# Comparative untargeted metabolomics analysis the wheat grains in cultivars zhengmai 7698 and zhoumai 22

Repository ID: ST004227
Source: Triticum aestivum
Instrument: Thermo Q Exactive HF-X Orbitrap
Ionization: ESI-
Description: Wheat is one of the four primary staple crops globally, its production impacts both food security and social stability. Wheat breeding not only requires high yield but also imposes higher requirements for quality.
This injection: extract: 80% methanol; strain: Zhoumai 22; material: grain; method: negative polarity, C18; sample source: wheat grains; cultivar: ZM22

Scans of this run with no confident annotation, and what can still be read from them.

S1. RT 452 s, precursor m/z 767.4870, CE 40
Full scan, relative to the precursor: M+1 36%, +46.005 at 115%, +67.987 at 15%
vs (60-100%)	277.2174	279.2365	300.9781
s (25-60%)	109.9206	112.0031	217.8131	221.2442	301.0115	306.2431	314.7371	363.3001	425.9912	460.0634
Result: Tentative composition C42H72O10P-. Much of the strong signal is not assigned to this ion.

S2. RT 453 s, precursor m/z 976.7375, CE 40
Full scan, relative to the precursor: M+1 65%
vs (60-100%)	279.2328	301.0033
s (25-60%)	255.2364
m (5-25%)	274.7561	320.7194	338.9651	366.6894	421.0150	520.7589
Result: Tentative composition C57H103NO9P-. A better scan would help confirm this.

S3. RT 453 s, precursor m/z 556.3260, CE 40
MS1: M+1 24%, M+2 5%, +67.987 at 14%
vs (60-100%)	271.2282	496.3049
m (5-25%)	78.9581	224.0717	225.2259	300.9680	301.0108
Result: Tentative composition C25H51NO10P-. This ion alone may not settle the call.

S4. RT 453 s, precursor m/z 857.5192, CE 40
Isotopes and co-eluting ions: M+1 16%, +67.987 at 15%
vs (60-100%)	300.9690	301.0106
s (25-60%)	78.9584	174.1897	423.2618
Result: Tentative composition C45H78O13P-. A better scan would help confirm this.

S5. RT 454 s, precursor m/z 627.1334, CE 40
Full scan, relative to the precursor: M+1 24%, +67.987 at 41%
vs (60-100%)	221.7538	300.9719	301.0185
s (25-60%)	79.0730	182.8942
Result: Likely inorganic or metal-containing ion. (p = 0.65)

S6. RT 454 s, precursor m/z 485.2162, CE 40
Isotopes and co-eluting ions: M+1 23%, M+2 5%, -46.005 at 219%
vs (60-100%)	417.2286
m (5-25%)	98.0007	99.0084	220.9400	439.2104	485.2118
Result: Composition C25H34NaO8-; not identified further. This ion alone may not settle the call.

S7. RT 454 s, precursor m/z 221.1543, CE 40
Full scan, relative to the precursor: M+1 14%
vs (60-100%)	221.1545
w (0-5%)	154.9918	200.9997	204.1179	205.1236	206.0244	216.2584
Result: Tentative composition C14H21O2-. A better scan would help confirm this.

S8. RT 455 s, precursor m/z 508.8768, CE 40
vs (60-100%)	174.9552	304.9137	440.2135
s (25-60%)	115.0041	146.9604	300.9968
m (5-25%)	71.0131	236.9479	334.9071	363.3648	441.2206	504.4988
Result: Likely inorganic or metal-containing ion. A better scan would help confirm this. (p = 0.78) The spectrum may be mixed.

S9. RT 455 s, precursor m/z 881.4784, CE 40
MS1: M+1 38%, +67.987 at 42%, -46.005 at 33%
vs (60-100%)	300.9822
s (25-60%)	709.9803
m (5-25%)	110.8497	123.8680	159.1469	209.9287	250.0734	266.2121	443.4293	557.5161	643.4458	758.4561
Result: Tentative composition C44H73F3O12P-. This ion alone may not settle the call.

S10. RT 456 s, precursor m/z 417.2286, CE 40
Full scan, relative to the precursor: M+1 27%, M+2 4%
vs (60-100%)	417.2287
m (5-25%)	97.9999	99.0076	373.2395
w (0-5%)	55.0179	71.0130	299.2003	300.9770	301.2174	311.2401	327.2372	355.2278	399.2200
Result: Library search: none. No formula scored well.

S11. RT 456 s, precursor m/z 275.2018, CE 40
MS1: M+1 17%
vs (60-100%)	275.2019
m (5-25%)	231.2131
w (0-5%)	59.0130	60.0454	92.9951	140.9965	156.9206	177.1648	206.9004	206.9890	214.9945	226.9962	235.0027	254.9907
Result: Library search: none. No formula scored well.

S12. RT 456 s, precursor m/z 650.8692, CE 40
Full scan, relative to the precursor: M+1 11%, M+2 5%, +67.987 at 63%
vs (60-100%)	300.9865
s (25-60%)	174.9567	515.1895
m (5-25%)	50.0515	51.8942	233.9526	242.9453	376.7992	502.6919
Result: Likely inorganic or metal-containing ion. (p = 0.65)

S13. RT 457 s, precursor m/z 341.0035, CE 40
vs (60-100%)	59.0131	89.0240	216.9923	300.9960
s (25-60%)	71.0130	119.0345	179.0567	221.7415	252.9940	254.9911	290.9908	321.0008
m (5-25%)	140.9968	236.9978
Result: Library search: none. No formula scored well. The spectrum may be mixed.

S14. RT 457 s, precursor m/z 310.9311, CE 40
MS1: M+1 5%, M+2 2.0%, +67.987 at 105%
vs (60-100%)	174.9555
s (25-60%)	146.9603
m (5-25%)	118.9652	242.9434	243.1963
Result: Likely inorganic or metal-containing ion. (p = 0.80)

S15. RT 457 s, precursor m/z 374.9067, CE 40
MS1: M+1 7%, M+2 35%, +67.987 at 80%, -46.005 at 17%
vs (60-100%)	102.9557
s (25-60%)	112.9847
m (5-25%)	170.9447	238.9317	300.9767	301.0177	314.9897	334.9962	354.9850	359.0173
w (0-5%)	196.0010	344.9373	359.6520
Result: Probably not a sample metabolite as such: salt cluster ion, C5H5O10ClNa5-. A better scan would help confirm this. (p = 0.95)

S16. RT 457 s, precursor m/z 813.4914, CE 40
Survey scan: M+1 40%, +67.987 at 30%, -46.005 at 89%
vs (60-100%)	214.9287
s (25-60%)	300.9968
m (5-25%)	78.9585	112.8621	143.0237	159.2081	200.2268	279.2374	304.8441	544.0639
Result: Tentative composition C43H74O12P-. This ion alone may not settle the call. Much of the strong signal is not assigned to this ion.

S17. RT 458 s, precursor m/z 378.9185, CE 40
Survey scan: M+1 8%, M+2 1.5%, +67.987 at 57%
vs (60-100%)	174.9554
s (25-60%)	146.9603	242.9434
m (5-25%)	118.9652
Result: Likely inorganic or metal-containing ion. (p = 0.80)

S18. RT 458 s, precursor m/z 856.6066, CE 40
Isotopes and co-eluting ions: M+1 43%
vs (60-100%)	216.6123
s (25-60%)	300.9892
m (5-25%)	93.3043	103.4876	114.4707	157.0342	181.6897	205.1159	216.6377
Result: Tentative composition C47H87NO10P-. A better scan would help confirm this. Much of the strong signal is not assigned to this ion.

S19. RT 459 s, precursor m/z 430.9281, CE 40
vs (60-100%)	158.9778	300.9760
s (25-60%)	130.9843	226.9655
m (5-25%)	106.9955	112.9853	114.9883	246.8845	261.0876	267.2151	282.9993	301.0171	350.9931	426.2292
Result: Likely inorganic or metal-containing ion. A better scan would help confirm this. (p = 0.78) The spectrum may be mixed.

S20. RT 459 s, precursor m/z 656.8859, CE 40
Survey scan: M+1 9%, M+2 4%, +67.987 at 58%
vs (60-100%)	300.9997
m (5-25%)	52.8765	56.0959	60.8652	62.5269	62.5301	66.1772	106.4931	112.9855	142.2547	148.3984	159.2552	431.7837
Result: Likely inorganic or metal-containing ion. A better scan would help confirm this. (p = 0.78)

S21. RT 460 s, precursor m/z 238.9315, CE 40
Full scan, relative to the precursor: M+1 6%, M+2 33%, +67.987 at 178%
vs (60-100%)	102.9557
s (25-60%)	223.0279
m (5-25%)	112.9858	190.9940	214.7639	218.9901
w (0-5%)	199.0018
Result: Probably not a sample metabolite as such: salt cluster ion, C3H3O6ClNa3-. (p = 0.93)

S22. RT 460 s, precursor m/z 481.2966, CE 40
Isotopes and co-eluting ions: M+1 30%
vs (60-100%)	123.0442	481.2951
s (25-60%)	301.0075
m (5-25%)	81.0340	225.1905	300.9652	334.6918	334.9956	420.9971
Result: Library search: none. No formula scored well.

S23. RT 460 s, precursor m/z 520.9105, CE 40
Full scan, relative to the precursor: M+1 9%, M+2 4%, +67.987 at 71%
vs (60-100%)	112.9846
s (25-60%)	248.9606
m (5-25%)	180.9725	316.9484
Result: Likely inorganic or metal-containing ion. (p = 0.80)

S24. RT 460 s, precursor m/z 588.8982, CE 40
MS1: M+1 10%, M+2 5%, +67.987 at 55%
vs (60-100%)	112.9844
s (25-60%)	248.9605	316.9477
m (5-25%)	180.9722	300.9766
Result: Likely inorganic or metal-containing ion. (p = 0.80)

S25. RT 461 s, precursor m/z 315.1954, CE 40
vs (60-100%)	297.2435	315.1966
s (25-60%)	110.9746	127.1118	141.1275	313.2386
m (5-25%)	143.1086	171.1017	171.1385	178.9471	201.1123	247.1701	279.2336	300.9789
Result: Tentative composition C18H28NaO3-. This ion alone may not settle the call. The spectrum may be mixed.

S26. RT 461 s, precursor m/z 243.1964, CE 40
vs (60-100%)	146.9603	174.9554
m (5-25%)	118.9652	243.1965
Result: Likely inorganic or metal-containing ion. (p = 0.80) The spectrum may be mixed.

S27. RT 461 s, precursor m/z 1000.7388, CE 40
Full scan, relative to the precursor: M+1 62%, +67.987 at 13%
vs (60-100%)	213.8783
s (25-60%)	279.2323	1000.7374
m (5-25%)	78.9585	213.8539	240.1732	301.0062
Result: Tentative composition C59H103NO9P-.

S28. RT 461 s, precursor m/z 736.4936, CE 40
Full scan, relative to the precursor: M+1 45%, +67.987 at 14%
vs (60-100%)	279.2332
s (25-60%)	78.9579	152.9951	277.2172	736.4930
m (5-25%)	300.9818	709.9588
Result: Tentative composition C41H71NO8P-. A better scan would help confirm this.

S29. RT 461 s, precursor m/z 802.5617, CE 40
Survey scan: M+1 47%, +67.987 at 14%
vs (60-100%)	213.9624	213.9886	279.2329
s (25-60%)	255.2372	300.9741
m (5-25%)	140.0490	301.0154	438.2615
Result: Likely formula C42H80NO8P ([M+HCOO]-, ion C43H81NO10P-).
